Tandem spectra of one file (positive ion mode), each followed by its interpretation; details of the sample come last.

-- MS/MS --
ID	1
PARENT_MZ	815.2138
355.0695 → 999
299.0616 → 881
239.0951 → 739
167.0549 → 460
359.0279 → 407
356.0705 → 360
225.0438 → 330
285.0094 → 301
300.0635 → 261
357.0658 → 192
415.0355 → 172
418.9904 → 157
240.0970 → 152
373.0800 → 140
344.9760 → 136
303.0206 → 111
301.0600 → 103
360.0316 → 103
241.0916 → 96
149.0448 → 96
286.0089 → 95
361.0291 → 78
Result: Likely siloxane background ion. Retention time: 564 s.

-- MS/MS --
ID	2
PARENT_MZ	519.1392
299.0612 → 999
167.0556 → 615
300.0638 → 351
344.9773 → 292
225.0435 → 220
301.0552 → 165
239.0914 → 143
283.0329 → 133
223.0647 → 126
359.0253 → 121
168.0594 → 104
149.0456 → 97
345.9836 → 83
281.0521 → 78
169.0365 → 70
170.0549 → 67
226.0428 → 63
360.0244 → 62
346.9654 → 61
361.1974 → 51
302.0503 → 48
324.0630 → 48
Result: Likely siloxane background ion. Retention time: 574 s.

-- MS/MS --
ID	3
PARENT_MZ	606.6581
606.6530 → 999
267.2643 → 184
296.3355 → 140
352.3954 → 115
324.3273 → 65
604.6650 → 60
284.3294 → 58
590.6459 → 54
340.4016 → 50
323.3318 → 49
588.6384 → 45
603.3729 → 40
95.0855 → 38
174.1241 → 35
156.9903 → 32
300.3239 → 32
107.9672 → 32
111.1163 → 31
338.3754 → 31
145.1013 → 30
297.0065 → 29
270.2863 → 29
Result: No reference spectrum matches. Formula: undetermined. Low-mass fragments fit 145.1013 C11H13+, 111.1163 C8H15+, 95.0855 C7H11+. Retention time: 523 s.

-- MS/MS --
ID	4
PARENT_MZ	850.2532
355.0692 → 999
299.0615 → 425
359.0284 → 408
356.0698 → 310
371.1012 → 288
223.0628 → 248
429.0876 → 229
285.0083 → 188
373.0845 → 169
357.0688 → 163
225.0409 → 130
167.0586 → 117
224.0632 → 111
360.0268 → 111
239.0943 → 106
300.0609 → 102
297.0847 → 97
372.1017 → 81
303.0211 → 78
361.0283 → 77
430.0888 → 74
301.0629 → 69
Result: Likely siloxane background ion. Retention time: 566 s.

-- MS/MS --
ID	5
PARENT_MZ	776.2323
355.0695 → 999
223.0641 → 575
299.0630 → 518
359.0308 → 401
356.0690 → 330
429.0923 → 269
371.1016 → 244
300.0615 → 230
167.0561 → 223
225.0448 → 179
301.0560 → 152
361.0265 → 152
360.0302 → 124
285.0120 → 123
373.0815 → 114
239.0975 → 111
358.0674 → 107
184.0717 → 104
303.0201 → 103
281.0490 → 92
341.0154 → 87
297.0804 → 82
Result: Likely siloxane background ion. Retention time: 543 s.

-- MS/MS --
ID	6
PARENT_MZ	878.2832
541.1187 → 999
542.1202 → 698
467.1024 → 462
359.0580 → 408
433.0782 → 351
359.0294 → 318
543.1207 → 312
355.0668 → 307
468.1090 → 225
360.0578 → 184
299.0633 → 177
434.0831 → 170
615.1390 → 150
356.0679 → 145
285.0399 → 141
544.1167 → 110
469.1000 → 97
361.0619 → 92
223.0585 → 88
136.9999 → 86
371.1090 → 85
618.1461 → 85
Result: Likely siloxane background ion. A better scan would help confirm this. Retention time: 564 s.

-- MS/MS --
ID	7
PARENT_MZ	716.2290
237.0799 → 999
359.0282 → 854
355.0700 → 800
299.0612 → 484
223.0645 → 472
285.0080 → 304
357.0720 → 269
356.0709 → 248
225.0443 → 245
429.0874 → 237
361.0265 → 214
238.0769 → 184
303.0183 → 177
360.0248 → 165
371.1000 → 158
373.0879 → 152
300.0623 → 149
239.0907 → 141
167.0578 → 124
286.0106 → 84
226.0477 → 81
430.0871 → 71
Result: Likely siloxane background ion. Retention time: 557 s.

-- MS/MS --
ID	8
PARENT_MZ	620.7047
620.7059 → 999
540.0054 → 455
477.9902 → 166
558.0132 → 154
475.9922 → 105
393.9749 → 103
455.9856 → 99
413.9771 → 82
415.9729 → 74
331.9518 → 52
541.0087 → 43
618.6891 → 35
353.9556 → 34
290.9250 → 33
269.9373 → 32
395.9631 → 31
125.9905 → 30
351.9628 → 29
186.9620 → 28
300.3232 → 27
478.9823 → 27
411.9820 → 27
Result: Likely inorganic or metal-containing ion. Retention time: 587 s.

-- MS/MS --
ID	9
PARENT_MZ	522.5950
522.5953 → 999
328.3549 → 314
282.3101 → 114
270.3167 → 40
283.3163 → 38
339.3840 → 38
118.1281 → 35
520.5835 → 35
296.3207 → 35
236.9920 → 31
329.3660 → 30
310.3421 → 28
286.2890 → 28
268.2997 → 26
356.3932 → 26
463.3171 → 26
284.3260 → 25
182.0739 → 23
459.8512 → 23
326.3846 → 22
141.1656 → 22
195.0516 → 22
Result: Best ion formula, uncertain: C36H76N+. A better scan would help confirm this. Retention time: 582 s.

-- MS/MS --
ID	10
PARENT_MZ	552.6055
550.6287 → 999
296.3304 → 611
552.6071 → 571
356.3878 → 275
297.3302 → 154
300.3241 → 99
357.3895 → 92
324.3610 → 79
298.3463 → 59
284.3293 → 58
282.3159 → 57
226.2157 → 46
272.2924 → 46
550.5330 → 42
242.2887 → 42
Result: Best ion formula, uncertain: C37H78NO+. Retention time: 582 s.

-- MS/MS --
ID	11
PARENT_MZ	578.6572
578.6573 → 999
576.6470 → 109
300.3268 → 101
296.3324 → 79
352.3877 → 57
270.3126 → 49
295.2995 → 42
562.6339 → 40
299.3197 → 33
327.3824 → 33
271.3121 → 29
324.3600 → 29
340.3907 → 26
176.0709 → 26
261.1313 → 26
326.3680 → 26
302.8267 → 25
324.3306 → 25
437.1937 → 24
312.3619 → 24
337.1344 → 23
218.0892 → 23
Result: Best ion formula, uncertain: C40H84N+. Retention time: 535 s.

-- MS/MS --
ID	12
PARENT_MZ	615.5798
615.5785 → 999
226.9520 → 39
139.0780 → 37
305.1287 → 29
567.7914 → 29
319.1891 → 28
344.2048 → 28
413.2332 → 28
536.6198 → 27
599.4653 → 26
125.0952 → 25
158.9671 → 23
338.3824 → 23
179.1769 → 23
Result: Ion formula C38H76N2NaO2+; adduct and structure open. Another ion of the same compound would help confirm this. Retention time: 568 s.

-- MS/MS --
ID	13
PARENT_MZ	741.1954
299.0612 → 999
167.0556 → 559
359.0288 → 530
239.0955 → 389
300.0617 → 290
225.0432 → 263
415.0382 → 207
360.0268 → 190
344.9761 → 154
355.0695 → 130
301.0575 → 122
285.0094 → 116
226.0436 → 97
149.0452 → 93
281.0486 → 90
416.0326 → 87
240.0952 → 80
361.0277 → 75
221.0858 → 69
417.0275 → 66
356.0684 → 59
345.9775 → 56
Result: Likely siloxane background ion. Retention time: 542 s.

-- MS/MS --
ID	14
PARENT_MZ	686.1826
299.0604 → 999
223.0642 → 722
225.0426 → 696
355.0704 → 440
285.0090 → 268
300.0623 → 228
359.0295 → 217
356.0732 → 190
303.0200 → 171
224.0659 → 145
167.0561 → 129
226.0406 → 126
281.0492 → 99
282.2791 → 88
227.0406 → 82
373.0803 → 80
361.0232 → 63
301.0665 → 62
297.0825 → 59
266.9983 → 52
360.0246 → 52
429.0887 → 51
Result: Likely siloxane background ion. Retention time: 556 s.

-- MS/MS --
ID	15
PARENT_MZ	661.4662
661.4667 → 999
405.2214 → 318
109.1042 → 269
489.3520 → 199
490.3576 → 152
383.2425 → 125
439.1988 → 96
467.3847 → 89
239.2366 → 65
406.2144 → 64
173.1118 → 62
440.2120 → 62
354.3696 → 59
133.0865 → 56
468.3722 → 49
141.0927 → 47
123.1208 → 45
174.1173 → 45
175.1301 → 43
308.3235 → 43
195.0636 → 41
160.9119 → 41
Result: Best ion formula, uncertain: C37H66NaO8+. A better scan would help confirm this. Retention time: 536 s.

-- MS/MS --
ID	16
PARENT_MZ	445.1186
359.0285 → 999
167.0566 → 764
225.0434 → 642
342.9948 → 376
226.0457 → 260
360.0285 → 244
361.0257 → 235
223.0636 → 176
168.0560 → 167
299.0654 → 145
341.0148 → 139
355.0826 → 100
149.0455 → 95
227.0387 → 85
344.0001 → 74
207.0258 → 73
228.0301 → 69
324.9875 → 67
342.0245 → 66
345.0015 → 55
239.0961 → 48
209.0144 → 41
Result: Likely siloxane background ion. Retention time: 544 s.

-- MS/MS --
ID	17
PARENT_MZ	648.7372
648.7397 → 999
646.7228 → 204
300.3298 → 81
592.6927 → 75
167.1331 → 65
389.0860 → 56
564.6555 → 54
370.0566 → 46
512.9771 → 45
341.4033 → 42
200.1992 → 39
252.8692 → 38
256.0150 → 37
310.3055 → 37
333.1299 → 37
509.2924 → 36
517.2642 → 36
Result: Best ion formula, uncertain: C45H94N+. Retention time: 585 s.

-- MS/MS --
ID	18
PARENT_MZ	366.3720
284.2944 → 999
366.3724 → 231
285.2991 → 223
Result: Likely formula C24H47NO ([M+H]+, ion C24H48NO+). A better scan would help confirm this. Retention time: 527 s.
Peak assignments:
  m/z 366.3724 precursor
  m/z 284.2944 C18H38NO+
Candidates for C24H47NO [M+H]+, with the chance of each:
  N-cyclohexyloctadecanamide, CCCCCCCCCCCCCCCCCC(=O)NC1CCCCC1: 0.42
  something else: 0.58

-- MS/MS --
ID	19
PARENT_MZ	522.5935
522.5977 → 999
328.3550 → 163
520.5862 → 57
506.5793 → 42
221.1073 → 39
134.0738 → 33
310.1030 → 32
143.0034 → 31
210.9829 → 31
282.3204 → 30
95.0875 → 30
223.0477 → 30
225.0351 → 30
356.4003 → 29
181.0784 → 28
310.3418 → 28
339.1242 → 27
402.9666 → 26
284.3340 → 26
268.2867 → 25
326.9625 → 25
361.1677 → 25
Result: Best ion formula, uncertain: C36H76N+. A better scan would help confirm this. Retention time: 550 s.

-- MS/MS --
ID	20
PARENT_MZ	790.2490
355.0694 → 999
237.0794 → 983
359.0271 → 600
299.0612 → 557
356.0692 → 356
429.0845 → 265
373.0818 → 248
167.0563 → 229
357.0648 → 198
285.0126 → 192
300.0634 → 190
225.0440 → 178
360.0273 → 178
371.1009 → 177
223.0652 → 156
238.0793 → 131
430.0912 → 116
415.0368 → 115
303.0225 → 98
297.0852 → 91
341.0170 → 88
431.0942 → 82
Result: Likely siloxane background ion. Retention time: 584 s.

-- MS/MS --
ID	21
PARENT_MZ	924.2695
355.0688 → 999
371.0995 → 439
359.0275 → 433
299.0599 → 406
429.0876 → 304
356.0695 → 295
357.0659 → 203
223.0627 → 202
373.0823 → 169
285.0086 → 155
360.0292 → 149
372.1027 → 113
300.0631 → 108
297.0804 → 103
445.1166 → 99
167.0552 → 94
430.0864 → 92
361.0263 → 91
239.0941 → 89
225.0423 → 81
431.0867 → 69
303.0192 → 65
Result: Likely siloxane background ion. Retention time: 590 s.

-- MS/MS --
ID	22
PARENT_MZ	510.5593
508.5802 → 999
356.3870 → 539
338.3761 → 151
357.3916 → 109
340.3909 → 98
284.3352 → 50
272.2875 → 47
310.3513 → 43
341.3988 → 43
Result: Ion formula C34H72NO+; adduct and structure open. A better scan would help confirm this. Much of the strong signal is not assigned to this ion. Retention time: 574 s.

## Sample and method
Instrument: maXis
Run type: blank
Method: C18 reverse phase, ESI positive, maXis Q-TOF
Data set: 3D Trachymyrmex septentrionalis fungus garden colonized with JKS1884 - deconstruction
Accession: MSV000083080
